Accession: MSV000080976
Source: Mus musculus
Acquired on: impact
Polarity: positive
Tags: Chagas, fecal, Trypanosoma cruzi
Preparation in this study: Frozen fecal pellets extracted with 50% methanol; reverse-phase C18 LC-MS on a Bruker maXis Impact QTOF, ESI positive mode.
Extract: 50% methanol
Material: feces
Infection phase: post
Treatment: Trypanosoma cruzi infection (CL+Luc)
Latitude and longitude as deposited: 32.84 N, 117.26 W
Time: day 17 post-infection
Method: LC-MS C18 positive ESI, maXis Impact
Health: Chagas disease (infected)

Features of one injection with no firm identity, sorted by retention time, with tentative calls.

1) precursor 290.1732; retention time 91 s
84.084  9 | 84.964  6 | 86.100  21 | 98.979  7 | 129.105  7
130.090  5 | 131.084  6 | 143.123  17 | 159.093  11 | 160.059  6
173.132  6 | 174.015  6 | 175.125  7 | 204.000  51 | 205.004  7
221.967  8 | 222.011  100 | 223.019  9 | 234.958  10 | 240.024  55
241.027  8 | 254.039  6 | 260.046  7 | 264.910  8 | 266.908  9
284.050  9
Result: Composition C12H24N3O5+; not identified further. A better scan would help confirm this. Much of the strong signal is not assigned to this ion.

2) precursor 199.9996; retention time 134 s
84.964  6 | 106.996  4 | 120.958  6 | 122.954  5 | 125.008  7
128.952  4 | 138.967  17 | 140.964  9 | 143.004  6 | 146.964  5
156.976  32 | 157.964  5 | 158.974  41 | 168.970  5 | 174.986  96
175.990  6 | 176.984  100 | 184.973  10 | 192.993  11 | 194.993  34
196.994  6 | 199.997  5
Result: Likely inorganic or metal-containing ion. Confidence 0.80.

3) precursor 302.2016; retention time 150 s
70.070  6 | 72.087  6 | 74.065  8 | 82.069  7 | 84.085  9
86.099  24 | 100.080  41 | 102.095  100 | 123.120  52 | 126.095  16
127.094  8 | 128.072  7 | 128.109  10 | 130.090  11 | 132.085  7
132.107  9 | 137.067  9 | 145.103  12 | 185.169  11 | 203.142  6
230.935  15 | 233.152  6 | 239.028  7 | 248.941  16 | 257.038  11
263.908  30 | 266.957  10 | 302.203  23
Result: No confident match or formula.

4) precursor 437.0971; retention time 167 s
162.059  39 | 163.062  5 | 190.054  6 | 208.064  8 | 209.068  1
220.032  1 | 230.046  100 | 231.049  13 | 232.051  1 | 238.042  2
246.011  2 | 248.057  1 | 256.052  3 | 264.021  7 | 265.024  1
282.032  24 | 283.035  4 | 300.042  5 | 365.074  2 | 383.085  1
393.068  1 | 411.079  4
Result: Ion formula probably C20H18N2NaO8+. Confidence 0.87.
Peaks: 230.046 = C12H8NO4+

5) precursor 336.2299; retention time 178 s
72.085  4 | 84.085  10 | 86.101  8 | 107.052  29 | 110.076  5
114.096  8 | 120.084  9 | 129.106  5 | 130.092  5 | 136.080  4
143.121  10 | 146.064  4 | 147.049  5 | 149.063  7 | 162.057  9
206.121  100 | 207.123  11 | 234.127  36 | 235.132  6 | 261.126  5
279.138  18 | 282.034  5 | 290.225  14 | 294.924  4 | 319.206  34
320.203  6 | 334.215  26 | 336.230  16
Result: Ion formula probably C18H30N3O3+. Much of the strong signal is not assigned to this ion.

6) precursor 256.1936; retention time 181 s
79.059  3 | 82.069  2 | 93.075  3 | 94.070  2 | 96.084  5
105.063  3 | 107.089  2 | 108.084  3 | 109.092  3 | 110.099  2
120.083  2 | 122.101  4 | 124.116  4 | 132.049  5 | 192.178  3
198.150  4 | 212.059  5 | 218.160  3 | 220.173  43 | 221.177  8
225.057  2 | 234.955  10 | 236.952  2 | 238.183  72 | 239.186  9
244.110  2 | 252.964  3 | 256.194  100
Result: Likely formula C14H25NO3 ([M+H]+, ion C14H26NO3+). A better scan would help confirm this. Confidence 0.84.
Peaks: 256.194 = precursor | 238.183 = C14H24NO2+ loss of H2O | 220.173 = C14H22NO+ loss of 2 H2O | 198.150 = C11H20NO2+ loss of C3H6O

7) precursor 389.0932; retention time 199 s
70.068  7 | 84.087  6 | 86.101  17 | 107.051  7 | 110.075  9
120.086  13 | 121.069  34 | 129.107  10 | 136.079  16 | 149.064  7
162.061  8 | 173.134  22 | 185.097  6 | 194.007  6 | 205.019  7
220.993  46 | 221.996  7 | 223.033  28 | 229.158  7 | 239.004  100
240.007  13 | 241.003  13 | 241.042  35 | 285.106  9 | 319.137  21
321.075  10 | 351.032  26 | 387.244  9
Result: Formula candidates: C17H17N4O5S+ (71% of fragment height).

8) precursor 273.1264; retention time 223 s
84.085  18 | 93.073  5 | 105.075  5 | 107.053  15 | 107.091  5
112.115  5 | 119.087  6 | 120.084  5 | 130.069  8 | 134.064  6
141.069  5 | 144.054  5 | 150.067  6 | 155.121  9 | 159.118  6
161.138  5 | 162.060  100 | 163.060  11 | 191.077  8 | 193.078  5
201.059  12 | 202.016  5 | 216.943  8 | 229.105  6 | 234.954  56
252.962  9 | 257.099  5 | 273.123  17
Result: Not annotated.

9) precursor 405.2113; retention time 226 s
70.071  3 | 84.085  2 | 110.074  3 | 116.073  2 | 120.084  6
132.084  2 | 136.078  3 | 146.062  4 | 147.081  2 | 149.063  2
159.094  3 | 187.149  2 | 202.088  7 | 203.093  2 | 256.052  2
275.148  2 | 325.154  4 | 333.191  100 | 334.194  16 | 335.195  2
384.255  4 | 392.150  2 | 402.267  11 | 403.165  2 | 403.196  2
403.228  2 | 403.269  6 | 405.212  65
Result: Likely formula C17H34O9 ([M+Na]+, ion C17H34NaO9+). Confidence 0.82.
Possible structures for C17H34O9 [M+Na]+ (probability): CCOCCOCCOCCOCCOCCOCCOCCC(=O)O 24% | other 76%

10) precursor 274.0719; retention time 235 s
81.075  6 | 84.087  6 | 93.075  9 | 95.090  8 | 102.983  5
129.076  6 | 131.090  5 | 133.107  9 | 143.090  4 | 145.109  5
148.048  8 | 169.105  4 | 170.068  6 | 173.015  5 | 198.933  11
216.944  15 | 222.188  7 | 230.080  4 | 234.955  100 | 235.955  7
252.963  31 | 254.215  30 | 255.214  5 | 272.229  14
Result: Likely inorganic or metal-containing ion. A better scan would help confirm this. Confidence 0.70.

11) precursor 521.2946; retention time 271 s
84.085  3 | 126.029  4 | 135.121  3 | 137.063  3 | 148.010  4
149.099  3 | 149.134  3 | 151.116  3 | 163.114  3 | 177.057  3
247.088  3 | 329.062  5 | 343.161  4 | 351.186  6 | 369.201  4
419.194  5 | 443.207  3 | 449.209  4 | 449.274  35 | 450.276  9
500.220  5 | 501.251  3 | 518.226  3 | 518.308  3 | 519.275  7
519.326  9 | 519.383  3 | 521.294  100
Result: No annotation.

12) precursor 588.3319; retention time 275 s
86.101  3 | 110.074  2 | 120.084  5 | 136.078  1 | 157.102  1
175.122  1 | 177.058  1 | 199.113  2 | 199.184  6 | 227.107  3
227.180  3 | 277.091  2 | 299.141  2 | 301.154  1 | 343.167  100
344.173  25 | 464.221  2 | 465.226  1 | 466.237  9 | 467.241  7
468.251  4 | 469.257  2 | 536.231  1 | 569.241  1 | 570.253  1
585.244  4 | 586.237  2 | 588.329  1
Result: Formula candidates: C29H51NO9P+ (77% of fragment height).

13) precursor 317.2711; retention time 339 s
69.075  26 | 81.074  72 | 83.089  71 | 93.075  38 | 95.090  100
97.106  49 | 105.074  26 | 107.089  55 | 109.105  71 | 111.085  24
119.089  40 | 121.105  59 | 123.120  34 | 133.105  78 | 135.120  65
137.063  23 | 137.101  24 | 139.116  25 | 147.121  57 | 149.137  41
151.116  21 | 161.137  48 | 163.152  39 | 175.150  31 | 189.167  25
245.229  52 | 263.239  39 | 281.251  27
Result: Likely formula C18H36O4 ([M+H]+, ion C18H37O4+). Much of the strong signal is not assigned to this ion.

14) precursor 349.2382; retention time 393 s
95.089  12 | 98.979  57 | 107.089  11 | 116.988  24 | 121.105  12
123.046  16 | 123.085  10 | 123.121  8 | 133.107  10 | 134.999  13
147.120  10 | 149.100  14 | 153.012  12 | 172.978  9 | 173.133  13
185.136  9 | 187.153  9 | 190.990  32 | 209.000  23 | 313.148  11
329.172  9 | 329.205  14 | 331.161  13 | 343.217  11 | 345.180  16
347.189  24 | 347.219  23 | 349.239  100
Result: Ion formula probably C21H33O4+. This spectrum alone may not be enough to confirm it. Much of the strong signal is not assigned to this ion.

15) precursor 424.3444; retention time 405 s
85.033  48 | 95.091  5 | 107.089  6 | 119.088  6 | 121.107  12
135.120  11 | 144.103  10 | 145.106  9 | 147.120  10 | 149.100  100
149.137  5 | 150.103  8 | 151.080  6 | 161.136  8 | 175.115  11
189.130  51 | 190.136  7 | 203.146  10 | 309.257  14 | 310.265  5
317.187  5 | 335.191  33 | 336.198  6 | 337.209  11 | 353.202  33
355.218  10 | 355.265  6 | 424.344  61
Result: Ion formula probably C25H46NO4+. A better scan would help confirm this. Much of the strong signal is not assigned to this ion.
